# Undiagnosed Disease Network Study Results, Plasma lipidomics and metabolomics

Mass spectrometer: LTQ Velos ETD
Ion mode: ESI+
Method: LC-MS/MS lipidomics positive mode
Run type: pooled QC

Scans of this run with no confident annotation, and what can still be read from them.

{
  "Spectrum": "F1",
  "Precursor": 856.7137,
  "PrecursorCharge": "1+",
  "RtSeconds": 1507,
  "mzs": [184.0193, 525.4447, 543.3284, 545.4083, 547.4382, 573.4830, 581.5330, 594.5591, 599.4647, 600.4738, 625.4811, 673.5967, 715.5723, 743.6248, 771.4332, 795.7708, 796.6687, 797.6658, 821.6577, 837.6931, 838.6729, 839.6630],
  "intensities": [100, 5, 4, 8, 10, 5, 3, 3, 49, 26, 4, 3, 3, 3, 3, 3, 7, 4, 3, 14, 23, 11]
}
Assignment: Best ion formula, uncertain: C50H99NO7P+. This scan alone may not settle the call.

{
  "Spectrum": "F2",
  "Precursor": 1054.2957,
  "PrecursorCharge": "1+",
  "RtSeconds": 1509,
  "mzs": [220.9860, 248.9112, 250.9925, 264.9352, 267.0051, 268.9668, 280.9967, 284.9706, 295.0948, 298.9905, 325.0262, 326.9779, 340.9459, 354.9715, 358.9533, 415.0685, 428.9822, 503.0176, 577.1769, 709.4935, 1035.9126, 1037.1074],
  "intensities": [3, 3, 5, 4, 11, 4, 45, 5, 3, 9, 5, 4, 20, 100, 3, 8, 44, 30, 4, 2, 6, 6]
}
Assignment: Reads as siloxane background ion. This scan alone may not settle the call. Estimated probability 0.93.

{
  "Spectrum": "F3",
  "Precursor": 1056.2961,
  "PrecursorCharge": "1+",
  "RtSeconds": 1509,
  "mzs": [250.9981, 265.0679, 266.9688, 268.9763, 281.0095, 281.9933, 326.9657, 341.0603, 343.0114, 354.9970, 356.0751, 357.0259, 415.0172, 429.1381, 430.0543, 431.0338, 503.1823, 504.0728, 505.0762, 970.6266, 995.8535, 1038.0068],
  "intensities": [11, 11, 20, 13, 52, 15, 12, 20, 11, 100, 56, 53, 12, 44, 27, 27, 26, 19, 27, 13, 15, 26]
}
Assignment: Reads as siloxane background ion. This scan alone may not settle the call. Estimated probability 0.93.

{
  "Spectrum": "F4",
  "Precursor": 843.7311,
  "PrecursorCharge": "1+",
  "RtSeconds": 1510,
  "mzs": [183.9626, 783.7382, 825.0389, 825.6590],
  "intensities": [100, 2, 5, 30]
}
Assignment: Best ion formula, uncertain: C49H100N2O6P+. This scan alone may not settle the call. Some main peaks are unassigned, so the spectrum may be mixed.

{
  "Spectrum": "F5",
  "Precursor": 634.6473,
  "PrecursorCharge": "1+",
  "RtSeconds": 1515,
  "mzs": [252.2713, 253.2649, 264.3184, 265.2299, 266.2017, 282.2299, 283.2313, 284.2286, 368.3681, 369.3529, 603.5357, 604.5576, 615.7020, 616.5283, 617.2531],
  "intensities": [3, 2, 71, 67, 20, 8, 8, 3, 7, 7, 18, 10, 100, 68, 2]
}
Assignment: Best ion formula, uncertain: C42H84NO2+. This scan alone may not settle the call. Some main peaks are unassigned, so the spectrum may be mixed.

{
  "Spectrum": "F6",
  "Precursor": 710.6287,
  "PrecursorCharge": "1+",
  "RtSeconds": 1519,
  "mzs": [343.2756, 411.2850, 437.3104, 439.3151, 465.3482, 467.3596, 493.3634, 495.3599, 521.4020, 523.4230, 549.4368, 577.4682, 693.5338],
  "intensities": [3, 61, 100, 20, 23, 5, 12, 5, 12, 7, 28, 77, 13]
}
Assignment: Composition C43H84NO6+; not identified further. This scan alone may not settle the call. Some main peaks are unassigned, so the spectrum may be mixed.

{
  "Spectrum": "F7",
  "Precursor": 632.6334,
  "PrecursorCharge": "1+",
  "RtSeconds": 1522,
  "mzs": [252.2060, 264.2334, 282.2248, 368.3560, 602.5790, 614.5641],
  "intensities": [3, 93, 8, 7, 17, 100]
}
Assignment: Composition C42H82NO2+; not identified further. This scan alone may not settle the call. Some main peaks are unassigned, so the spectrum may be mixed.

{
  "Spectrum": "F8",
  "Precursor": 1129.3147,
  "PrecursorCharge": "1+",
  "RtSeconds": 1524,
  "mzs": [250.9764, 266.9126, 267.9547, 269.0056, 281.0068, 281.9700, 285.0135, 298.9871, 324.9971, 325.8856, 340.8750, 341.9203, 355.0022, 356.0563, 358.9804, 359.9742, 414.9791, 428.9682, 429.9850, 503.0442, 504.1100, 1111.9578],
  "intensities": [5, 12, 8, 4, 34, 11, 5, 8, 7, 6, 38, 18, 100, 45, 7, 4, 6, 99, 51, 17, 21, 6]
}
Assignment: Reads as siloxane background ion. This scan alone may not settle the call. Estimated probability 0.93.
